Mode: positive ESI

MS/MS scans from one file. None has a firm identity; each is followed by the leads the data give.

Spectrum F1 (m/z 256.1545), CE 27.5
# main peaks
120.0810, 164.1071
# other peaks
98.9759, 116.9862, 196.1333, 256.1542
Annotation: Ion C13H22NO4+, likely [M+H]+ of C13H21NO4; structure open. (p = 0.71).
Assigned peaks: 120.0810: C8H10N+ | 164.1071: C10H14NO+ | 196.1333: C11H18NO2+ | 256.1542: C13H22NO4+ precursor

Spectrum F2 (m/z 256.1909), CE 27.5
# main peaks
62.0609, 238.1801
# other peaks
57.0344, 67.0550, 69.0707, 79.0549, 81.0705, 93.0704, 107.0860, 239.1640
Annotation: Tentatively the lipid NAE 12:2;O (C14H25NO3, [M+H]+). (p = 0.53).
Assigned peaks: 57.0344: C3H5O+ | 62.0609: C2H8NO+ | 67.0550: C5H7+ | 69.0707: C5H9+ | 79.0549: C6H7+ | 81.0705: C6H9+ | 93.0704: C7H9+ | 107.0860: C8H11+ | 238.1801: C14H24NO2+ | 239.1640: C14H23O3+

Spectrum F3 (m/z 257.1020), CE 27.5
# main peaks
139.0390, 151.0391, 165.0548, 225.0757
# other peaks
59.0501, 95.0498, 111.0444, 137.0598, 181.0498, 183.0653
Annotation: Ion C12H17O6+, likely [M+H]+ of C12H16O6; structure open. (p = 0.87).
Assigned peaks: 59.0501: C3H7O+ | 95.0498: C6H7O+ | 111.0444: C6H7O2+ | 137.0598: C8H9O2+ | 139.0390: C7H7O3+ | 151.0391: C8H7O3+ | 165.0548: C9H9O3+ | 181.0498: C9H9O4+ | 183.0653: C9H11O4+ | 225.0757: C11H13O5+

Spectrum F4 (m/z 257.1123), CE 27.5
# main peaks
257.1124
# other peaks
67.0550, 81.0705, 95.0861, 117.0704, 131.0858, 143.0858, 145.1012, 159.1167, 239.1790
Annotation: By mass alone: 145.1012 C11H13+, 143.0858 C11H11+, 131.0858 C10H11+, 117.0704 C9H9+, 95.0861 C7H11+, 81.0705 C6H9+.

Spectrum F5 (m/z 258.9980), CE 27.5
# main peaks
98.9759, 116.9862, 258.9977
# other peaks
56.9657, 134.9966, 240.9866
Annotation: Likely inorganic or metal-containing ion. (p = 0.80)

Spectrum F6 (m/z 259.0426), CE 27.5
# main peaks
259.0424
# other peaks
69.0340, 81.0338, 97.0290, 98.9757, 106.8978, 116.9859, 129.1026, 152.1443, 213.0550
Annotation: By mass alone: 97.0290 C5H5O2+, 81.0338 C5H5O+, 69.0340 C4H5O+.

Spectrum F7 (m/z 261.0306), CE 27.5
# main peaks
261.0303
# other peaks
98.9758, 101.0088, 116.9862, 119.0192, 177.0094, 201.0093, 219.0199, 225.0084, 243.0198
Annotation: Precursor loses H2O to 243.0198, C2H2O to 219.0199, C2H4O2 to 201.0093. Candidate ion formulas, none certain: C10H10N2NaO3S+ (57% of fragment height); C5H14N2O6PS+ (50% of fragment height).

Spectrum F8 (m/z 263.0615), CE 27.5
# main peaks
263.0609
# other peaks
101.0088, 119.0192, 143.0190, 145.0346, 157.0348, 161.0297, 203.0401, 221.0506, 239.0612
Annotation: Precursor loses C2H2O to 221.0506, C2H4O2 to 203.0401, C6H10O5 to 101.0088.

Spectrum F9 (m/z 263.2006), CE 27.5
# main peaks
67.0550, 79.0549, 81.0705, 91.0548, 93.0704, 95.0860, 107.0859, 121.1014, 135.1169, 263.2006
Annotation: Tentatively the lipid FA 17:3;O (C17H28O3, [M+H-H2O]+). (p = 0.56).
Assigned peaks: 67.0550: C5H7+ | 79.0549: C6H7+ | 81.0705: C6H9+ | 91.0548: C7H7+ | 93.0704: C7H9+ | 95.0860: C7H11+ | 107.0859: C8H11+ | 121.1014: C9H13+ | 135.1169: C10H15+ | 263.2006: C17H27O2+ precursor

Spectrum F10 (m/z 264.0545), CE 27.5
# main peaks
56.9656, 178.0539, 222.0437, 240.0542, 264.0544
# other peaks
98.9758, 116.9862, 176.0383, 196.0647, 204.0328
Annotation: Probably not a sample metabolite as such: calcium adduct ion, CaC11H14NO4+. (p = 0.88)

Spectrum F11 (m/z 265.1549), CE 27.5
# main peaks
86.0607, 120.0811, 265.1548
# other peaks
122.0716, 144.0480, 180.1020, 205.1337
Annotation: Ion C14H21N2O3+, likely [M+H]+ of C14H20N2O3; structure open. (p = 0.80).
Assigned peaks: 86.0607: C4H8NO+ | 120.0811: C8H10N+ | 180.1020: C10H14NO2+ | 205.1337: C12H17N2O+ | 265.1548: C14H21N2O3+ precursor

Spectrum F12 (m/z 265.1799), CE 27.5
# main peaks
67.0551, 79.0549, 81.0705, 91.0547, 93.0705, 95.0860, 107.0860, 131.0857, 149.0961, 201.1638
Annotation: Tentatively the lipid FA 16:4;O (C16H24O3, [M+H]+). (p = 0.55).
Assigned peaks: 67.0551: C5H7+ | 79.0549: C6H7+ | 81.0705: C6H9+ | 91.0547: C7H7+ | 93.0705: C7H9+ | 95.0860: C7H11+ | 107.0860: C8H11+ | 131.0857: C10H11+ | 149.0961: C10H13O+ | 201.1638: C15H21+

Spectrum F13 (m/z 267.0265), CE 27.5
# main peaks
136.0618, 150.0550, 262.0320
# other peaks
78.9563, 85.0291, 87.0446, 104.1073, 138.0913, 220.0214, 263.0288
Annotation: By mass alone: 150.0550 C8H8NO2+, 87.0446 C4H7O2+.

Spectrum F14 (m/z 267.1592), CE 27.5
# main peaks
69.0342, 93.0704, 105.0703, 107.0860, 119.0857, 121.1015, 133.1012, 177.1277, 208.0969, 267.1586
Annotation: Composition C15H23O4+; not identified further. (p = 1.00).
Assigned peaks: 69.0342: C4H5O+ | 93.0704: C7H9+ | 105.0703: C8H9+ | 107.0860: C8H11+ | 119.0857: C9H11+ | 121.1015: C9H13+ | 133.1012: C10H13+ | 177.1277: C12H17O+ | 267.1586: C15H23O4+ precursor

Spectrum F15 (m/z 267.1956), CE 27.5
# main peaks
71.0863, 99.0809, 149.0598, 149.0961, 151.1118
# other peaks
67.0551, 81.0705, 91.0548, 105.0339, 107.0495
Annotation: Tentatively the lipid FA 16:3;O (C16H26O3, [M+H]+). (p = 0.57).
Assigned peaks: 67.0551: C5H7+ | 71.0863: C5H11+ | 81.0705: C6H9+ | 91.0548: C7H7+ | 99.0809: C6H11O+ | 105.0339: C7H5O+ | 107.0495: C7H7O+ | 149.0961: C10H13O+ | 151.1118: C10H15O+

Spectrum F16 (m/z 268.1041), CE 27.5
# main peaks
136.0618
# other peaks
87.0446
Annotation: Tentatively Adenosine, Nc1ncnc2c1ncn2C1OC(CO)C(O)C1O (C10H13N5O4, [M+H]+). Class: Purine nucleosides. (p = 0.69).
Possible structures for C10H13N5O4 [M+H]+ (probability): Adenosine, Nc1ncnc2c1ncn2C1OC(CO)C(O)C1O: 69% | other: 31%
Assigned peaks: 87.0446: C4H7O2+ | 136.0618: C5H6N5+

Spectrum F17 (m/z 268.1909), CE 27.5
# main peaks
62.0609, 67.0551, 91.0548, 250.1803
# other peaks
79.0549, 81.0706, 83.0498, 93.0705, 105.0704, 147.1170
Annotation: Ion C15H26NO3+, likely [M+H]+ of C15H25NO3; structure open. (p = 0.80).
Assigned peaks: 62.0609: C2H8NO+ | 67.0551: C5H7+ | 79.0549: C6H7+ | 81.0706: C6H9+ | 83.0498: C5H7O+ | 91.0548: C7H7+ | 93.0705: C7H9+ | 105.0704: C8H9+ | 147.1170: C11H15+ | 250.1803: C15H24NO2+

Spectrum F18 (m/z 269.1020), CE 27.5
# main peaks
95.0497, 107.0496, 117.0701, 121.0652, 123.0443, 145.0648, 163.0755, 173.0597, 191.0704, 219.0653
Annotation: Ion C13H17O6+, likely [M+H]+ of C13H16O6; structure open. (p = 0.84).
Assigned peaks: 95.0497: C6H7O+ | 107.0496: C7H7O+ | 117.0701: C9H9+ | 121.0652: C8H9O+ | 123.0443: C7H7O2+ | 145.0648: C10H9O+ | 163.0755: C10H11O2+ | 173.0597: C11H9O2+ | 191.0704: C11H11O3+ | 219.0653: C12H11O4+

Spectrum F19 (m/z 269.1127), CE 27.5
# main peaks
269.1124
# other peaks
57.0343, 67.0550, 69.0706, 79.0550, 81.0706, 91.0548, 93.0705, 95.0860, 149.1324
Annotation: By mass alone: 95.0860 C7H11+, 93.0705 C7H9+, 91.0548 C7H7+. Commonly read as 91.0548 (benzyl or tropylium), though other structures fit.

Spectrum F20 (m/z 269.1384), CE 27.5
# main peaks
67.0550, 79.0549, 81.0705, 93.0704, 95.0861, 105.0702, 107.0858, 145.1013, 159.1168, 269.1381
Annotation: Ion C14H21O5+, likely [M+H]+ of C14H20O5; structure open. (p = 0.86).
Assigned peaks: 67.0550: C5H7+ | 79.0549: C6H7+ | 81.0705: C6H9+ | 93.0704: C7H9+ | 95.0861: C7H11+ | 105.0702: C8H9+ | 107.0858: C8H11+ | 145.1013: C11H13+ | 159.1168: C12H15+ | 269.1381: C14H21O5+ precursor

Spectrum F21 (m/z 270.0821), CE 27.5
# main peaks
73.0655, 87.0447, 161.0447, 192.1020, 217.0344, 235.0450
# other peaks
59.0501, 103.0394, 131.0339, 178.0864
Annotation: Ion C8H16NO9+, likely [M+NH4]+ of C8H12O9; structure open. (p = 0.79).
Assigned peaks: 59.0501: C3H7O+ | 73.0655: C4H9O+ | 87.0447: C4H7O2+ | 103.0394: C4H7O3+ | 131.0339: C5H7O4+ | 161.0447: C6H9O5+ | 217.0344: C8H9O7+ | 235.0450: C8H11O8+

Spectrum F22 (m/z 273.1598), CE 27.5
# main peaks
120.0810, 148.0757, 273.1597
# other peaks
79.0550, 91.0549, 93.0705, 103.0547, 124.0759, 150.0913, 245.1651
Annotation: Ion formula probably C16H21N2O2+. This spectrum alone may not be enough to confirm it. (p = 0.74).
Assigned peaks: 79.0550: C6H7+ | 91.0549: C7H7+ | 93.0705: C7H9+ | 103.0547: C8H7+ | 120.0810: C8H10N+ | 124.0759: C7H10NO+ | 148.0757: C9H10NO+ | 150.0913: C9H12NO+ | 245.1651: C15H21N2O+ | 273.1597: C16H21N2O2+ precursor

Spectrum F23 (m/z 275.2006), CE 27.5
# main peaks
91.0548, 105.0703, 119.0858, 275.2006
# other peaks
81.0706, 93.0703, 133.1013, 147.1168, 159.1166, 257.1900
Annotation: Precursor loses H2O to 257.1900. By mass alone: 147.1168 C11H15+, 133.1013 C10H13+, 119.0858 C9H11+, 105.0703 C8H9+, 93.0703 C7H9+, 91.0548 C7H7+. Commonly read as 91.0548 (benzyl or tropylium), though other structures fit.

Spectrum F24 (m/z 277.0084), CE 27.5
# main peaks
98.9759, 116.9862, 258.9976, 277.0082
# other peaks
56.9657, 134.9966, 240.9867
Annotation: Probably not a sample metabolite as such: calcium adduct ion, CaC4H13O11+. (p = 0.66)

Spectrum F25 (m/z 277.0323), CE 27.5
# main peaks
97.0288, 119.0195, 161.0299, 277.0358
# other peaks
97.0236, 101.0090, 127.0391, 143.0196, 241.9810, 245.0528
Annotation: Tentatively 6-phosphogluconic acid, O=C(O)C(O)C(O)C(O)C(O)COP(=O)(O)O (C6H13O10P, [M+H]+).

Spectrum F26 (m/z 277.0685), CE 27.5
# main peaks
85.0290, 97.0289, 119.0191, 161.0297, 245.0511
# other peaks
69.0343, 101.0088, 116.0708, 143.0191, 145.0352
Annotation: By mass alone: 116.0708 C5H10NO2+, 97.0289 C5H5O2+, 85.0290 C4H5O2+.

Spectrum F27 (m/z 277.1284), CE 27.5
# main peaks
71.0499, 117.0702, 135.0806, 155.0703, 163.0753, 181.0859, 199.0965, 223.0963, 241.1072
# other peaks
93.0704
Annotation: Ion C12H21O7+, likely [M+H]+ of C12H20O7; structure open. (p = 0.84).
Assigned peaks: 71.0499: C4H7O+ | 93.0704: C7H9+ | 117.0702: C9H9+ | 135.0806: C9H11O+ | 155.0703: C8H11O3+ | 163.0753: C10H11O2+ | 181.0859: C10H13O3+ | 199.0965: C10H15O4+ | 223.0963: C12H15O4+ | 241.1072: C12H17O5+

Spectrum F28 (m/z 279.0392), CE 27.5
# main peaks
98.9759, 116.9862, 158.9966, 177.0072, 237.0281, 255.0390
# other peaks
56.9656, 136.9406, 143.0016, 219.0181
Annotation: Probably not a sample metabolite as such: calcium adduct ion, CaC8H15O8+. (p = 0.84)

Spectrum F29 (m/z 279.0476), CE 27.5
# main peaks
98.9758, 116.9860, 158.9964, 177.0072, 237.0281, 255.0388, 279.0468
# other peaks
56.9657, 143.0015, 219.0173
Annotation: Probably not a sample metabolite as such: calcium adduct ion, CaC5H16N2O7Na+. (p = 0.68)

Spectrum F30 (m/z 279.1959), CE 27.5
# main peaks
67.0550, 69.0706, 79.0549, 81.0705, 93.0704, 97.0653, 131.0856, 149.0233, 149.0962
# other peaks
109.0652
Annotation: Composition C17H27O3+; not identified further. (p = 1.00).
Assigned peaks: 67.0550: C5H7+ | 69.0706: C5H9+ | 79.0549: C6H7+ | 81.0705: C6H9+ | 93.0704: C7H9+ | 97.0653: C6H9O+ | 109.0652: C7H9O+ | 131.0856: C10H11+ | 149.0962: C10H13O+
